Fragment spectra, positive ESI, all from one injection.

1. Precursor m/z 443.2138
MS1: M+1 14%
70.029   27% [C3H4NO+]
70.065   19% [C4H8N+]
72.081   15% [C4H10N+]
84.081   14% [C5H10N+]
86.097   54% [C5H12N+]
116.071   9% [C5H10NO2+]
141.103   16% [C7H13N2O+]
155.118   8% [C8H15N2O+]
169.098   11% [C8H13N2O2+]
183.113   16% [C9H15N2O2+]
266.114   15% [C12H16N3O4+]
280.131   9%
284.124   24% [C12H18N3O5+]
298.141   19% [C13H20N3O5+]
379.196   8%
397.209   100% [C18H29N4O6+ (loss of CH2O2)]
425.204   7% [C19H29N4O7+ (loss of H2O)]
443.219   29% [precursor]
What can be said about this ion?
C19H31N4O8+; most likely C19H30N4O8 as [M+H]+. No structure assigned. tR 9.5 min. CE 30.

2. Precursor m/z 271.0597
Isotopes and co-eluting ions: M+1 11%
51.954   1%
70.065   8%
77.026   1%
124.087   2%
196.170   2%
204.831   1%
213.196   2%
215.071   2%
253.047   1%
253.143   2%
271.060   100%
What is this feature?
Low-mass fragments fit 124.087 C6H10N3+, 70.065 C4H8N+. Often a marker: 70.065 (proline immonium); isomers are possible. tR 9.5 min. CE 30.

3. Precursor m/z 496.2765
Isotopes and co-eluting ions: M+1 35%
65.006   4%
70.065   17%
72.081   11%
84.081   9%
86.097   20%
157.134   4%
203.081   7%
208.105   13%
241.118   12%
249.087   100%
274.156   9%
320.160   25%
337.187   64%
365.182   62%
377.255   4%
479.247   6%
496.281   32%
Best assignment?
Low-mass fragments fit 86.097 C5H12N+, 84.081 C5H10N+, 72.081 C4H10N+, 70.065 C4H8N+. Often a marker: 86.097 (leucine or isoleucine immonium), 70.065 (proline immonium); isomers are possible. tR 9.5 min. CE 30.

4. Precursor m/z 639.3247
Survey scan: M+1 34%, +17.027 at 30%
70.065   55% [C4H8N+]
72.081   31% [C4H10N+]
84.081   19% [C5H10N+]
86.097   56% [C5H12N+]
116.071   39% [C5H10NO2+]
120.081   43% [C8H10N+]
136.076   29% [C8H10NO+]
218.102   18% [C9H16NO5+]
236.113   49% [C9H18NO6+]
263.139   61% [C14H19N2O3+]
265.156   21% [C14H21N2O3+]
313.176   17% [C15H25N2O5+]
323.160   18% [C16H23N2O5+]
331.082   100%
349.199   23% [C18H27N3O4+•]
359.181   28% [C16H27N2O7+]
377.191   27% [C16H29N2O8+]
470.228   23%
Which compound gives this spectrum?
C30H47N4O11+; most likely C30H46N4O11 as [M+H]+. No structure assigned. Likely class: Carboxylic acids and derivatives. A better scan would help confirm this. tR 9.6 min. CE 30.
Structure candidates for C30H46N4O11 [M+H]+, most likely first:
- CCC(C)C(NC(=O)C(NCC(=O)C(O)C(O)C(O)CO)C(C)O)C(=O)NC(Cc1ccccc1)C(=O)N1CCCC1C(=O)O (in silico): 8%
- CC(C)CC(NC(=O)C(NCC(=O)C(O)C(O)C(O)CO)C(C)O)C(=O)NC(Cc1ccccc1)C(=O)N1CCCC1C(=O)O (in silico): 6%
- other: 86%

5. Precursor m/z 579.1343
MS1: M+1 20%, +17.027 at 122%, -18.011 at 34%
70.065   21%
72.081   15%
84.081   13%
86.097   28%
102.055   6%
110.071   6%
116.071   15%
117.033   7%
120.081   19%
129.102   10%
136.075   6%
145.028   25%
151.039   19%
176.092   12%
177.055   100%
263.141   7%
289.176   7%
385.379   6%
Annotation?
Low-mass fragments fit 136.075 C8H10NO+, 129.102 C6H13N2O+, 120.081 C8H10N+, 116.071 C5H10NO2+, 110.071 C5H8N3+, 102.055 C4H8NO2+, 86.097 C5H12N+, 72.081 C4H10N+, 70.065 C4H8N+. Often a marker: 120.081 (phenylalanine immonium), 86.097 (leucine or isoleucine immonium), 70.065 (proline immonium); isomers are possible. tR 9.6 min. CE 30.

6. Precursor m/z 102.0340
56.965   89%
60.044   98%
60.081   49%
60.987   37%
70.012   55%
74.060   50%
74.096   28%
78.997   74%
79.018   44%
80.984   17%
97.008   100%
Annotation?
Unknown. The spectrum may be mixed. tR 9.6 min. CE 30.

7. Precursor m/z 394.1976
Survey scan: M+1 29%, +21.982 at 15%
70.065   5% [C4H8N+]
72.081   6% [C4H10N+]
86.097   36% [C5H12N+]
120.081   18% [C8H10N+]
141.102   5% [C7H13N2O+]
156.103   3%
166.086   25% [C9H12NO2+]
183.113   6% [C9H15N2O2+]
184.097   3%
201.124   100% [C9H17N2O3+]
229.119   31% [C10H17N2O4+]
What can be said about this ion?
[M+H]+ of C19H27N3O6; a weak lead is Asp-Ile-Phe, CCC(C)C(NC(=O)C(N)CC(=O)O)C(=O)NC(Cc1ccccc1)C(=O)O or something close to it. Likely class: Polypeptides. tR 9.6 min. CE 30.
Structure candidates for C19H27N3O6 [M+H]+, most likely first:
- Asp-Ile-Phe, CCC(C)C(NC(=O)C(N)CC(=O)O)C(=O)NC(Cc1ccccc1)C(=O)O: 52%
- Asp-Leu-Phe, CC(C)CC(NC(=O)C(N)CC(=O)O)C(=O)NC(Cc1ccccc1)C(=O)O: 7%
- other: 41%

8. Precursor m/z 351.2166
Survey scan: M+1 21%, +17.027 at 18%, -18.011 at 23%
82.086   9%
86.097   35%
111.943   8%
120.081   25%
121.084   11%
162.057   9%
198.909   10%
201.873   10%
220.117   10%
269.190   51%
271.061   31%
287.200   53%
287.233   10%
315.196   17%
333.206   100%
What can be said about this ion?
Losses from the precursor: H2O to 333.206, 2 H2O to 315.196, CH2O2 + H2O to 287.200. Low-mass fragments fit 120.081 C8H10N+, 86.097 C5H12N+. Often a marker: 120.081 (phenylalanine immonium), 86.097 (leucine or isoleucine immonium); isomers are possible. tR 9.6 min. CE 30.

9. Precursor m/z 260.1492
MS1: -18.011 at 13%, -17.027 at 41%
86.097   100% [C5H12N+]
87.100   70%
121.065   14% [C8H9O+]
138.011   15%
139.917   14%
146.118   19% [C7H16NO2+]
147.121   23%
183.102   32% [C10H15O3+ (loss of C2H7NO2)]
225.113   47% [C12H17O4+ (loss of H2O + NH3)]
228.092   26%
Identity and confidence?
Best ion formula, uncertain: C12H22NO5+. Likely class: Carboxylic acids and derivatives. tR 9.6 min. CE 30.

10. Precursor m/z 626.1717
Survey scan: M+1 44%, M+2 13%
70.065   11%
72.081   8%
84.081   3%
86.097   13%
110.071   3%
117.033   4%
120.081   4%
136.075   5%
145.029   23% [C9H5O2+]
177.055   100% [C10H9O3+]
181.050   9% [C9H9O4+]
263.138   4%
331.082   3%
332.084   6%
What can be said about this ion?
C27H32NO16+; most likely C27H28O16 as [M+NH4]+. No structure assigned. tR 9.6 min. CE 30.

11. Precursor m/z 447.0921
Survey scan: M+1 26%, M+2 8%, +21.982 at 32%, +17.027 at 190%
85.029   4% [C4H5O2+]
86.097   4%
271.060   100% [C15H11O5+]
Which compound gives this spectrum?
C21H19O11+; most likely C21H18O11 as [M+H]+. No structure assigned. tR 9.6 min. CE 30.

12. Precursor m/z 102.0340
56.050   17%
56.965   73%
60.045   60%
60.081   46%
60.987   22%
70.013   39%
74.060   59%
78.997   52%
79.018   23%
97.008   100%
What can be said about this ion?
Unassigned. The spectrum may be mixed. tR 9.7 min. CE 30.

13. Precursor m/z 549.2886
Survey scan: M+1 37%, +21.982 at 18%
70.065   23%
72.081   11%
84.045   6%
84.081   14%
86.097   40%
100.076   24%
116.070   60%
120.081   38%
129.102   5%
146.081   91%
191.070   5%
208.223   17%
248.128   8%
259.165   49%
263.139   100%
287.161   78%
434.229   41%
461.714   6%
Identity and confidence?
Low-mass fragments fit 146.081 C6H12NO3+, 129.102 C6H13N2O+, 120.081 C8H10N+, 116.070 C5H10NO2+, 100.076 C5H10NO+, 86.097 C5H12N+, 84.081 C5H10N+, 84.045 C4H6NO+, 72.081 C4H10N+, 70.065 C4H8N+. Often a marker: 120.081 (phenylalanine immonium), 86.097 (leucine or isoleucine immonium), 70.065 (proline immonium); isomers are possible. tR 9.7 min. CE 30.

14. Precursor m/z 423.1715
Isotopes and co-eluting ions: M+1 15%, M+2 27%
63.898   4%
70.065   9% [C4H8N+]
72.081   10% [C4H10N+]
84.081   9% [C5H10N+]
86.037   4%
86.097   24% [C5H12N+]
116.071   6% [C5H10NO2+]
120.081   8% [C8H10N+]
124.112   61% [C8H14N+]
129.101   4%
167.802   5%
329.917   5%
375.171   7%
384.998   4%
387.188   6%
423.170   100% [precursor]
Which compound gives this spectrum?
C18H32ClN2O5S+; most likely C18H31ClN2O5S as [M+H]+. No structure assigned. Likely class: Carboxylic acids and derivatives. A better scan would help confirm this. tR 9.7 min. CE 30.
Structure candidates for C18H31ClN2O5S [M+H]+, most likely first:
- CCCC1=CC(C(=O)NC(C(C)Cl)C2OC(SC)C(O)C(O)C2O)N(C)C1: 26%
- CC=C1CCNC(C(=O)NC(C(C)Cl)C2OC(SC)C(O)C(O)C2O)CC1: 4%
- CCCC1(C(=O)NC(C(C)Cl)C2OC(SC)C(O)C(O)C2O)CC=CCN1: 4%
- other: 66%

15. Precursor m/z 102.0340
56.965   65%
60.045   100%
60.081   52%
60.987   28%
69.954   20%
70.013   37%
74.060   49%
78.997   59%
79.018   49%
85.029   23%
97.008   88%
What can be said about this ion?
Not annotated. The spectrum may be mixed. tR 9.7 min. CE 30.

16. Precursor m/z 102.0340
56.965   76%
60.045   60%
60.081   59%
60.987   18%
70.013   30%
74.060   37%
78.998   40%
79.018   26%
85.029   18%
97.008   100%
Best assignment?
No confident match or formula. The spectrum may be mixed. tR 9.9 min. CE 30.

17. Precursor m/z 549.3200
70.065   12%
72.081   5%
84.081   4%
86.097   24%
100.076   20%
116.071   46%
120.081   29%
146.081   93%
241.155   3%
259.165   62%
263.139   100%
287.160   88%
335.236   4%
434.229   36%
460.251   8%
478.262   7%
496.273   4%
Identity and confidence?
Formula candidates: C26H49N2O8S+ (93% of fragment height). Low-mass fragments fit 146.081 C6H12NO3+, 120.081 C8H10N+, 116.071 C5H10NO2+, 100.076 C5H10NO+, 86.097 C5H12N+, 70.065 C4H8N+. Often a marker: 120.081 (phenylalanine immonium), 86.097 (leucine or isoleucine immonium); isomers are possible. The spectrum may be mixed. tR 9.9 min. CE 30.

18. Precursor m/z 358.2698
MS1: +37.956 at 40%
70.065   14% [C4H8N+]
72.081   17% [C4H10N+]
84.081   8% [C5H10N+]
86.097   100% [C5H12N+]
116.071   14% [C5H10NO2+]
142.122   9% [C8H16NO+]
199.181   50% [C11H23N2O+]
208.788   13%
215.114   7%
227.175   37% [C12H23N2O2+]
322.193   9%
343.151   8%
What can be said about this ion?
C18H36N3O4+; most likely C18H35N3O4 as [M+H]+. No structure assigned. tR 9.9 min. CE 30.
Structure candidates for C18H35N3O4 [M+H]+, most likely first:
- Leu-leu-leu, CC(C)CC(N)C(=O)NC(CC(C)C)C(=O)NC(CC(C)C)C(=O)O: 15%
- Ile-Ile-Ile, CCC(C)C(N)C(=O)NC(C(=O)NC(C(=O)O)C(C)CC)C(C)CC: 4%
- other: 81%

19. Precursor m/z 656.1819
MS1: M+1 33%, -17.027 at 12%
70.065   5%
86.097   6%
119.049   7% [C8H7O+]
147.044   11% [C9H7O2+]
175.039   38% [C10H7O3+]
181.050   5% [C9H9O4+]
207.065   100% [C11H11O4+]
What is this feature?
C28H34NO17+; most likely C28H30O17 as [M+NH4]+. No structure assigned. Likely class: Organooxygen compounds. tR 9.9 min. CE 30.

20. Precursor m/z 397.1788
70.065   3%
72.081   4%
84.081   4% [C5H10N+]
86.097   6% [C5H12N+]
148.076   3%
176.107   7% [C11H14NO+]
192.138   6% [C12H18NO+]
208.830   6%
208.853   7%
216.140   7%
234.149   100% [C14H20NO2+]
236.038   21% [C11H10NO3S+]
280.096   3%
379.059   3%
Annotation?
Best ion formula, uncertain: C19H29N2O5S+. Likely class: Carboxylic acids and derivatives. tR 10.0 min. CE 30.

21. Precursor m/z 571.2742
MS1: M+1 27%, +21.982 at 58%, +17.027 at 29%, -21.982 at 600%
70.065   22% [C4H8N+]
72.081   11% [C4H10N+]
73.028   4% [C3H5O2+]
84.045   5% [C4H6NO+]
84.081   8% [C5H10N+]
86.097   33% [C5H12N+]
120.081   5% [C8H10N+]
129.103   7% [C6H13N2O+]
188.070   8% [C11H10NO2+]
215.139   4% [C10H19N2O3+]
283.126   4%
301.152   24% [C15H22N2NaO3+]
358.173   9% [C17H25N3NaO4+]
398.205   27% [C20H29N3NaO4+]
430.199   5%
455.229   10% [C24H31N4O5+]
557.994   4%
571.274   100% [precursor]
Which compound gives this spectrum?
Best ion formula, uncertain: C27H40N4NaO8+. This ion alone may not settle the call. tR 10.0 min. CE 30.

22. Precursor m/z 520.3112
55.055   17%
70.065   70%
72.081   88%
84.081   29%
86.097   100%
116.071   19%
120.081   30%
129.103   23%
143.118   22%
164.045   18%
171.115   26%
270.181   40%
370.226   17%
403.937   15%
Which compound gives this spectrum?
Low-mass fragments fit 143.118 C7H15N2O+, 120.081 C8H10N+, 116.071 C5H10NO2+, 86.097 C5H12N+, 84.081 C5H10N+, 72.081 C4H10N+, 70.065 C4H8N+. Often a marker: 120.081 (phenylalanine immonium), 86.097 (leucine or isoleucine immonium), 84.081 (lysine or pipecolate immonium); isomers are possible. tR 10.0 min. CE 30.

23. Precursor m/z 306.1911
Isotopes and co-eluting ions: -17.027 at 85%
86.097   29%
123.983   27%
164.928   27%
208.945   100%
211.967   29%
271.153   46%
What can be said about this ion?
Ion formula C14H28NO6+; adduct and structure open. A better scan would help confirm this. tR 10.0 min. CE 30.

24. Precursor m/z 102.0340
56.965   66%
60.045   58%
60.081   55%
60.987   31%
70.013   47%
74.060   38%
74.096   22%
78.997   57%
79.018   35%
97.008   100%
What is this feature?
Unassigned. The spectrum may be mixed. tR 10.1 min. CE 30.

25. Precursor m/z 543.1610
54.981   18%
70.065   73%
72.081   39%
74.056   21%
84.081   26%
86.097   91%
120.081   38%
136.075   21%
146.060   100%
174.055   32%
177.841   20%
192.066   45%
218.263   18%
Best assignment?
Formula candidates: C26H27N2O11+ (78% of fragment height). Low-mass fragments fit 136.075 C8H10NO+, 120.081 C8H10N+, 86.097 C5H12N+, 84.081 C5H10N+, 72.081 C4H10N+, 70.065 C4H8N+. Often a marker: 136.075 (tyrosine immonium), 120.081 (phenylalanine immonium), 86.097 (leucine or isoleucine immonium); isomers are possible. tR 10.1 min. CE 30.

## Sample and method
Acquired on: Thermo Q Exactive Orbitrap
Sample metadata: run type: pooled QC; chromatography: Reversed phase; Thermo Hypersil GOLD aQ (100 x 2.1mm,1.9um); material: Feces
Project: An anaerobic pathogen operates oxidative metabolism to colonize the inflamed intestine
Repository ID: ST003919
